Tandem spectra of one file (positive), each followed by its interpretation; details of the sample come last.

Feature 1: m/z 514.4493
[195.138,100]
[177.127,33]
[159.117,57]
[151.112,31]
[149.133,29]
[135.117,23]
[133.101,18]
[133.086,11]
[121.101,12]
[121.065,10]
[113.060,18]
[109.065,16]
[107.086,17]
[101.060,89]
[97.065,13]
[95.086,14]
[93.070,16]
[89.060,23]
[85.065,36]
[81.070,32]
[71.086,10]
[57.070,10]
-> Fragments with one fitting formula: 159.117 C12H15+, 151.112 C10H15O+, 149.133 C11H17+, 135.117 C10H15+, 133.101 C10H13+, 107.086 C8H11+, 95.086 C7H11+, 93.070 C7H9+, 89.060 C4H9O2+, 81.070 C6H9+, 71.086 C5H11+, 57.070 C4H9+. No confident formula. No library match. RT 6.4 min.

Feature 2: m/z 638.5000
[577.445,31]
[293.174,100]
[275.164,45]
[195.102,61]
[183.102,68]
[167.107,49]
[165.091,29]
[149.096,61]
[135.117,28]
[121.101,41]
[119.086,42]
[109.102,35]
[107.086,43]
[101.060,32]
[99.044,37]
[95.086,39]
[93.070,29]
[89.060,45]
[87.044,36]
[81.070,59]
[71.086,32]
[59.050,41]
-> Tentative composition C37H68NO7+. Estimated probability 0.59. RT 6.4 min.
Assigned peaks: 577.445 C35H61O6+ (C2H7NO lost) | 293.174 C17H25O4+ | 275.164 C17H23O3+ | 195.102 C11H15O3+ | 183.102 C10H15O3+ | 167.107 C10H15O2+ | 165.091 C10H13O2+ | 149.096 C10H13O+ | 135.117 C10H15+ | 119.086 C9H11+ | 109.102 C8H13+ | 107.086 C8H11+ | 101.060 C5H9O2+ | 99.044 C5H7O2+ | 95.086 C7H11+ | 93.070 C7H9+ | 87.044 C4H7O2+ | 81.070 C6H9+ | 71.086 C5H11+ | 59.050 C3H7O+

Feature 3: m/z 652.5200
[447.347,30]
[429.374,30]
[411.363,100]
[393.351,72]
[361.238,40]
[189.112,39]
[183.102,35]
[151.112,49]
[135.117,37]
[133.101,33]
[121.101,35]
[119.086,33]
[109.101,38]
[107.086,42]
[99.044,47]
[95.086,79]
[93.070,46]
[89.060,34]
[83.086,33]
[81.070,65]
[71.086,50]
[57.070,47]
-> Fragments with one fitting formula: 135.117 C10H15+, 133.101 C10H13+, 119.086 C9H11+, 109.101 C8H13+, 107.086 C8H11+, 95.086 C7H11+, 93.070 C7H9+, 89.060 C4H9O2+, 83.086 C6H11+, 81.070 C6H9+, 71.086 C5H11+, 57.070 C4H9+. No confident formula. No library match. RT 6.4 min.

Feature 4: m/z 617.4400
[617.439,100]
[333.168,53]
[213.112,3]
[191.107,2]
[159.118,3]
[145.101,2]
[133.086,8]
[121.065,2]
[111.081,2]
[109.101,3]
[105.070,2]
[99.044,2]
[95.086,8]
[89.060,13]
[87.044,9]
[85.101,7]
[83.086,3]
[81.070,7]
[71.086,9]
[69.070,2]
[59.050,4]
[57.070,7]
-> C35H62NaO7+; most likely C35H62O7 as [M+Na]+. No structure assigned. Estimated probability 0.75. RT 6.4 min.
Assigned peaks: 617.439 C35H62NaO7+ precursor | 333.168 C17H26NaO5+ | 213.112 C11H17O4+ | 191.107 C12H15O2+ | 159.118 C12H15+ | 111.081 C7H11O+ | 109.101 C8H13+ | 105.070 C8H9+ | 95.086 C7H11+ | 87.044 C4H7O2+ | 85.101 C6H13+ | 83.086 C6H11+ | 81.070 C6H9+ | 71.086 C5H11+ | 69.070 C5H9+ | 59.050 C3H7O+ | 57.070 C4H9+

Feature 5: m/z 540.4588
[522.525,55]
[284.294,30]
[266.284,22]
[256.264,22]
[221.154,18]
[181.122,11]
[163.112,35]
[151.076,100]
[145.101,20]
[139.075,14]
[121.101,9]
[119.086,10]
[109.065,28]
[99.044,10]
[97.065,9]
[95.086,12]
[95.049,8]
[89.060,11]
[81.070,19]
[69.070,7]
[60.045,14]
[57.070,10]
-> Fragments with one fitting formula: 145.101 C11H13+, 119.086 C9H11+, 95.086 C7H11+, 89.060 C4H9O2+, 81.070 C6H9+, 69.070 C5H9+, 60.045 C2H6NO+, 57.070 C4H9+. No confident formula. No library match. RT 6.4 min.

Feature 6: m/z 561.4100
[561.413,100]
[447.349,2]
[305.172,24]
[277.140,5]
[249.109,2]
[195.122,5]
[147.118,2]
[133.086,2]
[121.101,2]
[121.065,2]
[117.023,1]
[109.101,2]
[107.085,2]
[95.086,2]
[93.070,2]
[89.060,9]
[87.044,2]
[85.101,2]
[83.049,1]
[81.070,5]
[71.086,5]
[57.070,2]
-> Tentative composition C32H58NaO6+. This scan alone may not settle the call. Estimated probability 0.73. RT 6.4 min.
Assigned peaks: 561.413 C32H58NaO6+ precursor | 447.349 C28H47O4+ | 305.172 C16H26NaO4+ | 277.140 C14H22NaO4+ | 249.109 C12H18NaO4+ | 195.122 C8H19O5+ | 147.118 C11H15+ | 121.065 C8H9O+ | 109.101 C8H13+ | 107.085 C8H11+ | 95.086 C7H11+ | 93.070 C7H9+ | 87.044 C4H7O2+ | 85.101 C6H13+ | 83.049 C5H7O+ | 81.070 C6H9+ | 71.086 C5H11+ | 57.070 C4H9+

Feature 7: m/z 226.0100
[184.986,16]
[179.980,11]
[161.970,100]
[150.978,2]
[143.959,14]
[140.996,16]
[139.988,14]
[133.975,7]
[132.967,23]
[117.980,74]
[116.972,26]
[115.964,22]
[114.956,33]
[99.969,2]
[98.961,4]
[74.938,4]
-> Reads as inorganic or metal-containing ion. Estimated probability 0.80. RT 6.4 min.

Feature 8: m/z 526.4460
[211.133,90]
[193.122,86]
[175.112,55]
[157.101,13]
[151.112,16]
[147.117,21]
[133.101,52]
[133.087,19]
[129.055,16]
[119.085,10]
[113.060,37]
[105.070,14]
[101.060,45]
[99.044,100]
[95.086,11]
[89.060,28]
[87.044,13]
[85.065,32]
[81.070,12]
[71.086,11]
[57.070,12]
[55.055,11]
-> Fragments with one fitting formula: 157.101 C12H13+, 147.117 C11H15+, 133.101 C10H13+, 133.087 C6H13O3+, 119.085 C9H11+, 105.070 C8H9+, 95.086 C7H11+, 89.060 C4H9O2+, 87.044 C4H7O2+, 81.070 C6H9+, 71.086 C5H11+, 57.070 C4H9+, 55.055 C4H7+. No confident formula. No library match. RT 6.4 min.

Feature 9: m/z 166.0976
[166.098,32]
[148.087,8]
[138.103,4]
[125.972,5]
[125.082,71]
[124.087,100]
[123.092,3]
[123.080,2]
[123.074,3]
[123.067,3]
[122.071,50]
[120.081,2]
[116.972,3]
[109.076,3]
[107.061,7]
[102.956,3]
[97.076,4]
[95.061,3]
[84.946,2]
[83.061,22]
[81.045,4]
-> C8H12N3O+; most likely C8H11N3O as [M+H]+. No structure assigned. Estimated probability 0.88. RT 6.4 min.
Structure candidates for C8H11N3O [M+H]+, most likely first: N-[(2-methylpyrimidin-4-yl)methyl]acetamide, CC(=O)NCc1ccnc(C)n1: 0.05 | CC(=O)Cc1cnc(C)nc1N (in silico): 0.05 | Cc1ncc(CCC=O)c(N)n1 (in silico): 0.03 | not listed: 0.87
Assigned peaks: 166.098 C8H12N3O+ precursor | 148.087 C8H10N3+ (H2O lost) | 124.087 C6H10N3+ (C2H2O lost) | 122.071 C6H8N3+ (C2H4O lost) | 107.061 C6H7N2+ (C2H5NO lost) | 83.061 C4H7N2+ (C4H5NO lost)

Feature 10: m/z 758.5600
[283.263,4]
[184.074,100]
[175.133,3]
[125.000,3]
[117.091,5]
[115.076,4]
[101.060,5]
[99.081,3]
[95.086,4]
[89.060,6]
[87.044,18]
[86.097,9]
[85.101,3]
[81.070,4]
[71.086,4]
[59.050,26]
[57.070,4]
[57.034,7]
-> Fragments with one fitting formula: 89.060 C4H9O2+, 87.044 C4H7O2+, 86.097 C5H12N+, 59.050 C3H7O+, 57.034 C3H5O+. Formula candidates: C45H76NO8+, score 0.13. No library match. RT 6.4 min.

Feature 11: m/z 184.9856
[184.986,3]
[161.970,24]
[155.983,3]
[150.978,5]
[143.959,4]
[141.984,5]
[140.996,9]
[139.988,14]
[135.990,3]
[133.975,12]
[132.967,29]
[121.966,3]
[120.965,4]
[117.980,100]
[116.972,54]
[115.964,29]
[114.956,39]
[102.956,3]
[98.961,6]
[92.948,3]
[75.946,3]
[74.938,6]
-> Reads as inorganic or metal-containing ion. Estimated probability 0.80. RT 6.4 min.

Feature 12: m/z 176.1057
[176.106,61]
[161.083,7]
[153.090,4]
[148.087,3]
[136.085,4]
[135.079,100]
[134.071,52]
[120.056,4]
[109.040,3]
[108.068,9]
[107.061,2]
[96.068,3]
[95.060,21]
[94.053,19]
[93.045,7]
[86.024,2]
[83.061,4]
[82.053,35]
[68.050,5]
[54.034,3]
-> Tentative composition C11H14NO+. The call may need more than this one scan. RT 6.4 min.

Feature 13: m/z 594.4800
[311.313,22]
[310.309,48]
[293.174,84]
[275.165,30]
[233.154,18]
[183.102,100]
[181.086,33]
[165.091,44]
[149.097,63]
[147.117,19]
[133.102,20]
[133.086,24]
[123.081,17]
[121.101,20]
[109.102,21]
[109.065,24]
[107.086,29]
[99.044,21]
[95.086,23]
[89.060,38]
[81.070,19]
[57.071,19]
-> Fragments with one fitting formula: 149.097 C10H13O+, 147.117 C11H15+, 133.102 C10H13+, 109.102 C8H13+, 107.086 C8H11+, 95.086 C7H11+, 89.060 C4H9O2+, 81.070 C6H9+, 57.071 C4H9+. No confident formula. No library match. RT 6.5 min.

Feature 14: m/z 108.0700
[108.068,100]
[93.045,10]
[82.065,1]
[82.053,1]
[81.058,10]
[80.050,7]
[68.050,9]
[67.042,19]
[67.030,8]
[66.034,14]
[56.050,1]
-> Fragments with one fitting formula: 93.045 C5H5N2+, 80.050 C5H6N+, 68.050 C4H6N+, 67.030 C3H3N2+, 66.034 C4H4N+. No confident formula. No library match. RT 6.5 min.

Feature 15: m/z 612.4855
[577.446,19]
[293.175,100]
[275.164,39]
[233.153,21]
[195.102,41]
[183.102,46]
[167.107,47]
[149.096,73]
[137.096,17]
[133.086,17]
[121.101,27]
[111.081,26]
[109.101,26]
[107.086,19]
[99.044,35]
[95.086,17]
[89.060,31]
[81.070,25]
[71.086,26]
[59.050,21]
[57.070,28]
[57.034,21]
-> Tentative composition C35H66NO7+. Estimated probability 0.59. RT 6.5 min.
Assigned peaks: 577.446 C35H61O6+ (H2O + NH3 lost) | 293.175 C17H25O4+ | 275.164 C17H23O3+ | 233.153 C15H21O2+ | 195.102 C11H15O3+ | 183.102 C10H15O3+ | 167.107 C10H15O2+ | 149.096 C10H13O+ | 137.096 C9H13O+ | 111.081 C7H11O+ | 109.101 C8H13+ | 107.086 C8H11+ | 99.044 C5H7O2+ | 95.086 C7H11+ | 81.070 C6H9+ | 71.086 C5H11+ | 59.050 C3H7O+ | 57.070 C4H9+ | 57.034 C3H5O+

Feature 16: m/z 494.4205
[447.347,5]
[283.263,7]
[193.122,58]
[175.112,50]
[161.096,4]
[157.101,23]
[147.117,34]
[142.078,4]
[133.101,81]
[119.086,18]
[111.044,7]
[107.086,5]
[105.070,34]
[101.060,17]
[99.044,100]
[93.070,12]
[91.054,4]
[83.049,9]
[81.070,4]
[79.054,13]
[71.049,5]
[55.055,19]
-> C30H56NO4+; most likely C30H52O4 as [M+NH4]+. No structure assigned. Estimated probability 0.81. RT 6.5 min.
Assigned peaks: 283.263 C18H35O2+ | 193.122 C12H17O2+ | 175.112 C12H15O+ | 157.101 C12H13+ | 147.117 C11H15+ | 133.101 C10H13+ | 119.086 C9H11+ | 111.044 C6H7O2+ | 107.086 C8H11+ | 105.070 C8H9+ | 101.060 C5H9O2+ | 99.044 C5H7O2+ | 93.070 C7H9+ | 83.049 C5H7O+ | 81.070 C6H9+ | 79.054 C6H7+ | 71.049 C4H7O+ | 55.055 C4H7+

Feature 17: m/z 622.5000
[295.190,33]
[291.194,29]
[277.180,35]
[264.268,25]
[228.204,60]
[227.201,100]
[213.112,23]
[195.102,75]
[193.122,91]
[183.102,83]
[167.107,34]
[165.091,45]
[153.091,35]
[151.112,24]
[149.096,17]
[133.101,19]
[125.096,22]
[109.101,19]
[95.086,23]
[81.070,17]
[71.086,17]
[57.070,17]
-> Fragments with one fitting formula: 133.101 C10H13+, 109.101 C8H13+, 95.086 C7H11+, 81.070 C6H9+, 71.086 C5H11+, 57.070 C4H9+. No confident formula. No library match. RT 6.5 min.

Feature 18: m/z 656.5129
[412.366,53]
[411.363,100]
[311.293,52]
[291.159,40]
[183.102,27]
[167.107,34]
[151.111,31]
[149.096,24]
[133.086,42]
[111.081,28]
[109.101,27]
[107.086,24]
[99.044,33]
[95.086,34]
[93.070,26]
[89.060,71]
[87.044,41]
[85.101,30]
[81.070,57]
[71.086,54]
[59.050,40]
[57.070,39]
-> C37H70NO8+; most likely C37H66O8 as [M+NH4]+. No structure assigned. This scan alone may not settle the call. Estimated probability 0.81. RT 6.5 min.
Assigned peaks: 311.293 C20H39O2+ | 291.159 C17H23O4+ | 183.102 C10H15O3+ | 167.107 C10H15O2+ | 151.111 C10H15O+ | 149.096 C10H13O+ | 111.081 C7H11O+ | 109.101 C8H13+ | 107.086 C8H11+ | 99.044 C5H7O2+ | 95.086 C7H11+ | 93.070 C7H9+ | 87.044 C4H7O2+ | 85.101 C6H13+ | 81.070 C6H9+ | 71.086 C5H11+ | 59.050 C3H7O+ | 57.070 C4H9+

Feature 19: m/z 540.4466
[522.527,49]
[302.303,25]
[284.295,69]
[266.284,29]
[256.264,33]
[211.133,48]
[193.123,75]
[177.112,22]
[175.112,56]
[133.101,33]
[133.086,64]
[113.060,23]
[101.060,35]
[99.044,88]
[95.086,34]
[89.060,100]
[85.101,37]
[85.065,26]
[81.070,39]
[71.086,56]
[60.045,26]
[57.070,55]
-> Ion formula C28H62NO8+; adduct and structure open. Likely class: Organooxygen compounds. This scan alone may not settle the call. Estimated probability 0.91. RT 6.5 min.
Assigned peaks: 284.295 C18H38NO+ | 266.284 C18H36N+ | 256.264 C16H34NO+ | 211.133 C12H19O3+ | 193.123 C12H17O2+ | 175.112 C12H15O+ | 133.101 C10H13+ | 113.060 C6H9O2+ | 101.060 C5H9O2+ | 99.044 C5H7O2+ | 95.086 C7H11+ | 85.101 C6H13+ | 85.065 C5H9O+ | 81.070 C6H9+ | 71.086 C5H11+ | 57.070 C4H9+

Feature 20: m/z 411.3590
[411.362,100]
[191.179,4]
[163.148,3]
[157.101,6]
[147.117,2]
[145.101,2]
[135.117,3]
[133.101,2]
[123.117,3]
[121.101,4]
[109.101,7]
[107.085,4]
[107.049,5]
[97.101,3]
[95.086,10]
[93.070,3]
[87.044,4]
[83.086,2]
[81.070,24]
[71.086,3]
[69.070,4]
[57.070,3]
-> C29H47O+; most likely C29H46O as [M+H]+. No structure assigned. Likely class: Steroids and steroid derivatives. Estimated probability 0.81. RT 6.5 min.
Structure candidates, most likely first: Stigmasta-3,5-dien-7-one, CCC(CCC(C)C1CCC2C3C(=O)C=C4C=CCCC4(C)C3CCC12C)C(C)C as [M+H]+: 0.32 | CCC(CCC(C)C1CCC2C3C(=O)C=C4CC(O)CCC4(C)C3CCC12C)C(C)C as [M+H-H2O]+: 0.06 | Stigmasta-4,6-dien-3-one, CCC(CCC(C)C1CCC2C3C=CC4=CC(=O)CCC4(C)C3CCC12C)C(C)C as [M+H]+: 0.04 | not listed: 0.58
Assigned peaks: 411.362 C29H47O+ precursor | 191.179 C14H23+ | 163.148 C12H19+ | 157.101 C12H13+ | 147.117 C11H15+ | 145.101 C11H13+ | 135.117 C10H15+ | 133.101 C10H13+ | 123.117 C9H15+ | 109.101 C8H13+ | 107.085 C8H11+ | 107.049 C7H7O+ | 97.101 C7H13+ | 95.086 C7H11+ | 93.070 C7H9+ | 83.086 C6H11+ | 81.070 C6H9+ | 71.086 C5H11+ | 69.070 C5H9+ | 57.070 C4H9+

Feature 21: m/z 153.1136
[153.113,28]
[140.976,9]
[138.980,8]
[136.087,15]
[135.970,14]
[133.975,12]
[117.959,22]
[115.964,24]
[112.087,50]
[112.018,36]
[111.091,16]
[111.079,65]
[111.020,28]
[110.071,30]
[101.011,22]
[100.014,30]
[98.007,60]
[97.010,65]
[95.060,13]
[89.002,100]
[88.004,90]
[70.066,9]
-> Tentative composition C7H13N4+. Some main peaks are unassigned, so the spectrum may be mixed. RT 6.5 min.

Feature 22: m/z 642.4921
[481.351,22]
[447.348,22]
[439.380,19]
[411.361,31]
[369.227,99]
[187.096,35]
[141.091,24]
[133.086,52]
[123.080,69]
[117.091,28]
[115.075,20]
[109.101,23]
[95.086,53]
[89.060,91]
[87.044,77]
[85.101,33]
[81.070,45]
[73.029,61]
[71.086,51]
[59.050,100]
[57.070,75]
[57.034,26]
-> Tentative composition C34H69NNaO8+. This ion alone may not settle the call. Estimated probability 0.74. RT 6.5 min.
Assigned peaks: 481.351 C26H50NaO6+ | 439.380 C27H51O4+ | 369.227 C18H34NaO6+ | 187.096 C9H15O4+ | 141.091 C8H13O2+ | 117.091 C6H13O2+ | 115.075 C6H11O2+ | 109.101 C8H13+ | 95.086 C7H11+ | 87.044 C4H7O2+ | 85.101 C6H13+ | 81.070 C6H9+ | 73.029 C3H5O2+ | 71.086 C5H11+ | 59.050 C3H7O+ | 57.070 C4H9+ | 57.034 C3H5O+

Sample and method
Organism or sample type: Homo sapiens
Instrument: Q Exactive
Preparation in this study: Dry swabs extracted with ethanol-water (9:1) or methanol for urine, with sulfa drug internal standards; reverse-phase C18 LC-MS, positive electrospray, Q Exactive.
Material: nasal cavity
Method: C18 positive ESI, Q Exactive
Clinical group: healthy
Extract: ethanol-water (9:1)
Project: Amerindians UrbanizationGradient
Tags: feces, urine, skin, urban
Repository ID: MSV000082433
